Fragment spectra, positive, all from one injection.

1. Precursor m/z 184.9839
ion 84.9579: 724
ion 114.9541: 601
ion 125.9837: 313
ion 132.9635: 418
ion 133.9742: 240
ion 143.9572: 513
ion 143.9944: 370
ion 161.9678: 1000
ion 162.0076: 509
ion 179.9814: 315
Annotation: Reads as inorganic or metal-containing ion. Confidence 0.80. RT 0.5 min.

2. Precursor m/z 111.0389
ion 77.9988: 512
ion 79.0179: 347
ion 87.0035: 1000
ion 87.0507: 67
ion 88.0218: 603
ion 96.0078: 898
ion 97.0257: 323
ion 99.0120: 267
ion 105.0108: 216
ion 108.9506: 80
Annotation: Formula: undetermined. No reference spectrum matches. RT 0.9 min.

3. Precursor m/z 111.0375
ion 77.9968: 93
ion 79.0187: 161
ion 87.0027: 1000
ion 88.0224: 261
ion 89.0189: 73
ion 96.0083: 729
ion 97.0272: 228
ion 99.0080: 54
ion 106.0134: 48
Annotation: Formula: undetermined. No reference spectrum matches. RT 1.1 min.

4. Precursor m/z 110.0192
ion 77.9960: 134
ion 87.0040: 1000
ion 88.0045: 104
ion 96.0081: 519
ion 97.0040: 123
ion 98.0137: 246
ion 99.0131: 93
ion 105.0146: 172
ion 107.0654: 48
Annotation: Reads as magnesium adduct ion (MgC2H7O2Na+). Confidence 0.81. RT 1.2 min.

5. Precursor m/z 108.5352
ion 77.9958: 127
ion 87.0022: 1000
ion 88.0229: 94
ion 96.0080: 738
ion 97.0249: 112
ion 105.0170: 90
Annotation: Formula: undetermined. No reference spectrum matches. RT 1.5 min.

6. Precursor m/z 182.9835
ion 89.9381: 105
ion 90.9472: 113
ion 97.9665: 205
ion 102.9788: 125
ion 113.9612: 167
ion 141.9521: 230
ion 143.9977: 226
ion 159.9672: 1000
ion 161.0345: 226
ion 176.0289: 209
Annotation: Reads as inorganic or metal-containing ion. This scan alone may not settle the call. Confidence 0.71. RT 1.6 min.

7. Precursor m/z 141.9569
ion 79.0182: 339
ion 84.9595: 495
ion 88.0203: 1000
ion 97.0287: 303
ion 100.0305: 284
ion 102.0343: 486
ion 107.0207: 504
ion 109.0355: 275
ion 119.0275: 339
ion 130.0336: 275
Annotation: Formula: undetermined. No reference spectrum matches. RT 1.9 min.

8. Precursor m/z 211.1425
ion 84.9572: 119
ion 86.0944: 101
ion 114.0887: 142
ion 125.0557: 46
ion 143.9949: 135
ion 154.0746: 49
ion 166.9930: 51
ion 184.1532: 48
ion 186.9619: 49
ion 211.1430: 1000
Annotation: The ion is C11H19N2O2+. This scan alone may not settle the call. RT 2.2 min.

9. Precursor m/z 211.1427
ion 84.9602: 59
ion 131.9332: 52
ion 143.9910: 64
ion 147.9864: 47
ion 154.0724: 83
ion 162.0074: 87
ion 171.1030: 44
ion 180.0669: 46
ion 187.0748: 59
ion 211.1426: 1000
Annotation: The ion is C11H19N2O2+. This scan alone may not settle the call. RT 2.7 min.

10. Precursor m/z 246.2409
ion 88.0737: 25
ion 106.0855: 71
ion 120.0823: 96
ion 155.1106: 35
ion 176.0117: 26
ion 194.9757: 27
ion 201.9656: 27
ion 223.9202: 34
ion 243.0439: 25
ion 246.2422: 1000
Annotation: Tentative composition C14H32NO2+. This scan alone may not settle the call. RT 3.0 min.

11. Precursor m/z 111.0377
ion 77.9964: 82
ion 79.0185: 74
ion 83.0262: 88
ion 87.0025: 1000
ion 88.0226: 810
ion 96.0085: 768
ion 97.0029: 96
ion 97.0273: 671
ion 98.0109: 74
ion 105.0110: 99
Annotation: Formula: undetermined. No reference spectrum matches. RT 3.1 min.

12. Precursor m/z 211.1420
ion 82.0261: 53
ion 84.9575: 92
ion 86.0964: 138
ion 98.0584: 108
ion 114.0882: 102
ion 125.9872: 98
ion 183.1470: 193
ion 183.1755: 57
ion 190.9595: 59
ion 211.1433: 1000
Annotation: Mass differences fit CO to 183.1470. Formula: undetermined. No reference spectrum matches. RT 3.3 min.

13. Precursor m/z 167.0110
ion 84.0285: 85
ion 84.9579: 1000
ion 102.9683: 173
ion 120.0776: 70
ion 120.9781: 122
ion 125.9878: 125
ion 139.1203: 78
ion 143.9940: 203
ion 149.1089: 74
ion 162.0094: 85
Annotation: Reads as inorganic or metal-containing ion. Confidence 0.80. RT 3.4 min.

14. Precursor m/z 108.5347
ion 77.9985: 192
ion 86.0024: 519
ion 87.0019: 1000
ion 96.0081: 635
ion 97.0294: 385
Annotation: Formula: undetermined. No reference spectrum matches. RT 3.6 min.

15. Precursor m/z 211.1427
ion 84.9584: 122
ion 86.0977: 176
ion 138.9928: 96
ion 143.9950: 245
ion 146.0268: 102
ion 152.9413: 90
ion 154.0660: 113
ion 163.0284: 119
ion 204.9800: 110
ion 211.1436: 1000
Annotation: The ion is C11H19N2O2+. This scan alone may not settle the call. RT 3.8 min.

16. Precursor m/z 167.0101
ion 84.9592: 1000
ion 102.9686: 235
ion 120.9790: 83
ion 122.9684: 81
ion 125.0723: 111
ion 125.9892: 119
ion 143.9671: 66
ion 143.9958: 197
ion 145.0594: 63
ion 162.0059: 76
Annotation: Reads as calcium adduct ion (CaC3H8N2O2Na+). Confidence 0.86. RT 4.1 min.

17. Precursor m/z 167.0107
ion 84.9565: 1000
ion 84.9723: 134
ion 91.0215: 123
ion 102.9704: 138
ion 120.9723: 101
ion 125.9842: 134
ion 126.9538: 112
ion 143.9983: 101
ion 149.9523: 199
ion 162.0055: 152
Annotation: Reads as calcium adduct ion (CaC3H8N2O2Na+). This scan alone may not settle the call. Confidence 0.75. RT 4.7 min.

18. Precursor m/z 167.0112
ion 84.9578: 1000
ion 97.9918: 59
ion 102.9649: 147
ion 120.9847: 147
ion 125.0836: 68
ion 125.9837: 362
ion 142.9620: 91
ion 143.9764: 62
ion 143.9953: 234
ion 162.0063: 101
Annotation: Reads as inorganic or metal-containing ion. Confidence 0.80. RT 5.3 min.

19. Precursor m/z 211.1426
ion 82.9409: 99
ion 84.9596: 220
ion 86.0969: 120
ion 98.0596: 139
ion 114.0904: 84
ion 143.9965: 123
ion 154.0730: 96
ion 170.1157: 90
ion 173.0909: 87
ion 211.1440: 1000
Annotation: The ion is C11H19N2O2+. This scan alone may not settle the call. RT 5.4 min.

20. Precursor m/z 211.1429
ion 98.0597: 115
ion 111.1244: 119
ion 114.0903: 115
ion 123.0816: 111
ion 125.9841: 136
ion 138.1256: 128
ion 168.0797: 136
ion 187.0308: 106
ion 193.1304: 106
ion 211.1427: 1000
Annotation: The ion is C11H19N2O2+. This scan alone may not settle the call. RT 6.4 min.

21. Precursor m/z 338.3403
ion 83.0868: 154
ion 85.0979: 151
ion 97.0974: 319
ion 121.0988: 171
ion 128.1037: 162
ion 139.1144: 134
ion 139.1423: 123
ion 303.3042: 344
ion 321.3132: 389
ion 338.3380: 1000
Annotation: Probably FA 22:1 amide, C22H43NO, as [M+H]+. RT 7.8 min.

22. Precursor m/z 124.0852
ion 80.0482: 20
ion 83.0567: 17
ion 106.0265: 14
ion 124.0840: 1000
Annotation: Tentative composition C4H11N3Na+. This scan alone may not settle the call. RT 8.6 min.

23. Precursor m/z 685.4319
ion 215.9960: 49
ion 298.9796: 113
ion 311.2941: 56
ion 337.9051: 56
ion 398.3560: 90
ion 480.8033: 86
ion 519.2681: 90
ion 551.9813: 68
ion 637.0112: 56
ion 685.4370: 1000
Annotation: Tentative composition C42H63NaO4P+. This scan alone may not settle the call. RT 9.6 min.

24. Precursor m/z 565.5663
ion 281.2911: 159
ion 282.2782: 695 C18H36NO+
ion 283.2784: 199
ion 299.3043: 294 C18H39N2O+
ion 309.3230: 203
ion 310.3095: 1000 C20H40NO+
ion 311.3120: 213
ion 327.3319: 270
ion 328.3363: 102
ion 565.5690: 484 precursor
Annotation: Likely N-[2-(hexadecanoylamino)ethyl]octadecanamide, CCCCCCCCCCCCCCCCCC(=O)NCCNC(=O)CCCCCCCCCCCCCCC or a close isomer (C36H72N2O2, [M+H]+). This scan alone may not settle the call. Confidence 0.74. RT 9.6 min.
Chance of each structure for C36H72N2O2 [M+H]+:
N-[2-(hexadecanoylamino)ethyl]octadecanamide, CCCCCCCCCCCCCCCCCC(=O)NCCNC(=O)CCCCCCCCCCCCCCC: 0.74
other: 0.26

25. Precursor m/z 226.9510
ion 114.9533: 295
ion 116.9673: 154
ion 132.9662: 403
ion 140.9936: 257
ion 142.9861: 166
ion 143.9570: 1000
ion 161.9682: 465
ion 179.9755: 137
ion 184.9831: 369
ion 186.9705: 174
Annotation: Tentative composition C5H7O4S3+. This scan alone may not settle the call. Much of the strong signal is not assigned to this ion. RT 9.7 min.

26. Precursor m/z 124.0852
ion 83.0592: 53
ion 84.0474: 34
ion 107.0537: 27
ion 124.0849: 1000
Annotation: Tentative composition C4H11N3Na+. This scan alone may not settle the call. RT 9.8 min.

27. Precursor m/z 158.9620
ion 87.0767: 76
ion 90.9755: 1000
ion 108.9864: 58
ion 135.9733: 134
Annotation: Reads as inorganic or metal-containing ion. Confidence 0.80. RT 10.0 min.

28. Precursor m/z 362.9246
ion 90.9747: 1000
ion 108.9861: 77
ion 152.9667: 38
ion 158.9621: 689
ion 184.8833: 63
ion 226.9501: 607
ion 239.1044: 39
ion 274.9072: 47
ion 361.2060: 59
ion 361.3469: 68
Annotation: Reads as inorganic or metal-containing ion. Confidence 0.80. RT 10.0 min.

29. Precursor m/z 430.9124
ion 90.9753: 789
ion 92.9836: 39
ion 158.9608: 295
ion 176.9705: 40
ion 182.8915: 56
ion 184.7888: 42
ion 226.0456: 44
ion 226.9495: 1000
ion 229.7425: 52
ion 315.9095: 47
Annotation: Reads as inorganic or metal-containing ion. Confidence 0.80. RT 10.0 min.

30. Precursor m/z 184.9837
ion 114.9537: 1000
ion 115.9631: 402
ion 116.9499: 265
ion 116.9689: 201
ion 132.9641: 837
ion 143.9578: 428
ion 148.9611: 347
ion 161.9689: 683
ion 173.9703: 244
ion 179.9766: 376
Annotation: Reads as inorganic or metal-containing ion. Confidence 0.80. RT 10.0 min.

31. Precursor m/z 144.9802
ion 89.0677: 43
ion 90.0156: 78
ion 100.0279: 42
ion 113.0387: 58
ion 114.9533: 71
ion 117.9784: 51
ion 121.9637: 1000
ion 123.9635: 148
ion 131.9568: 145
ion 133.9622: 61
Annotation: Reads as inorganic or metal-containing ion. Confidence 0.80. RT 10.0 min.

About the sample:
Organism listed for the study: Homo sapiens
Mass spectrometer: maXis
Preparation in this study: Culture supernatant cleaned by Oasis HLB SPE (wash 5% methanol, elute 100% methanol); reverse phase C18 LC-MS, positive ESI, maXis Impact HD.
Extract: SPE, 100% methanol elution
Strain: Megasphaera sp. DNF00872
Setting: anaerobic
Material: culture supernatant
Medium: tryptic soy broth
Method: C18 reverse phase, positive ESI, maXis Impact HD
Data set: HMP cultures full set
